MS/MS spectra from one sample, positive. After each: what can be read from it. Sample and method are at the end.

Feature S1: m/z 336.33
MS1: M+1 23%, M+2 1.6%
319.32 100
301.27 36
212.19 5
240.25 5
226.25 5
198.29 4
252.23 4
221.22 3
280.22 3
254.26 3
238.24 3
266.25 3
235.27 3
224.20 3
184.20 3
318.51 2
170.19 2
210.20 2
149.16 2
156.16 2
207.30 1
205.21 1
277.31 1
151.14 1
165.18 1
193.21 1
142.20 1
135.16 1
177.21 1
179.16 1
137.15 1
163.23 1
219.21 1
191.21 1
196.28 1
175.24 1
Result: Best ion formula, uncertain: C22H42NO+. This spectrum alone may not be enough to confirm it. Elutes at 13.6 min. Collision energy 35.

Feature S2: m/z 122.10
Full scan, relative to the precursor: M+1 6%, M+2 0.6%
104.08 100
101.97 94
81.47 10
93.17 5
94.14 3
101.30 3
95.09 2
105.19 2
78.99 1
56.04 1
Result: Best ion formula, uncertain: C8H12N+. This spectrum alone may not be enough to confirm it. Elutes at 13.6 min. Collision energy 35.

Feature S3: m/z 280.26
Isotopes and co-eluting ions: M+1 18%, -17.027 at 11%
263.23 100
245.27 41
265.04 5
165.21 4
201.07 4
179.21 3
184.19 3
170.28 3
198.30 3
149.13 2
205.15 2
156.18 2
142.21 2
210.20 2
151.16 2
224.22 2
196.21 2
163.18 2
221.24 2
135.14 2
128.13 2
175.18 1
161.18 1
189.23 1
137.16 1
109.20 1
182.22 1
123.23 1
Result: Best ion formula, uncertain: C18H34NO+. This spectrum alone may not be enough to confirm it. Elutes at 13.6 min. Collision energy 35.

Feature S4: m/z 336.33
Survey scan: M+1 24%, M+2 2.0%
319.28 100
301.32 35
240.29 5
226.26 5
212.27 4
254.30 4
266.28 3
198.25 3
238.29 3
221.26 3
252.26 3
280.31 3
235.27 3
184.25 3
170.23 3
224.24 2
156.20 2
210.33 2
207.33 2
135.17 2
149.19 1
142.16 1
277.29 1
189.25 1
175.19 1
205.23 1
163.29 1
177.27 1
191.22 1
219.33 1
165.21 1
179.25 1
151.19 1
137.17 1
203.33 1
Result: Best ion formula, uncertain: C22H42NO+. This spectrum alone may not be enough to confirm it. Elutes at 13.7 min. Collision energy 35.

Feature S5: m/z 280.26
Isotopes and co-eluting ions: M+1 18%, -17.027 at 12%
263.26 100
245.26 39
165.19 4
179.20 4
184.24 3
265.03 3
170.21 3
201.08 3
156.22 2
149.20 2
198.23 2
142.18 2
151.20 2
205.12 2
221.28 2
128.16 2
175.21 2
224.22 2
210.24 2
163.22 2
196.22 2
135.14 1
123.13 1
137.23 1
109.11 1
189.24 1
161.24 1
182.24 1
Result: Best ion formula, uncertain: C18H34NO+. This spectrum alone may not be enough to confirm it. Elutes at 13.7 min. Collision energy 35.

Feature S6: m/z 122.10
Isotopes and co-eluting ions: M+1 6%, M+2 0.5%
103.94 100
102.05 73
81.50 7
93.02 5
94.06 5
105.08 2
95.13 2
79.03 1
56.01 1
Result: Best ion formula, uncertain: C8H12N+. This spectrum alone may not be enough to confirm it. Elutes at 13.7 min. Collision energy 35.

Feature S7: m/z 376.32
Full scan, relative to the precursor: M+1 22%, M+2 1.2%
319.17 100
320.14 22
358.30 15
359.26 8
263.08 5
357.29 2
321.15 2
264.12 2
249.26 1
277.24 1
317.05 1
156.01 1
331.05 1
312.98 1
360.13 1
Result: Best ion formula, uncertain: C24H42NO2+. This spectrum alone may not be enough to confirm it. Elutes at 13.7 min. Collision energy 35.

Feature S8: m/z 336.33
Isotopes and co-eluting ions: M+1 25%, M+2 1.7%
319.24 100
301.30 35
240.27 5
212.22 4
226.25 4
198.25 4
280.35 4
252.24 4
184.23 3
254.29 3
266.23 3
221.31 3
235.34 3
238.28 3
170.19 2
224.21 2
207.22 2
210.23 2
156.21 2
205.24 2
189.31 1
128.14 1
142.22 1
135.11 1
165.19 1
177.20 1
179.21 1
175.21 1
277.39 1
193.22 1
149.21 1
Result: Best ion formula, uncertain: C22H42NO+. This spectrum alone may not be enough to confirm it. Elutes at 13.7 min. Collision energy 35.
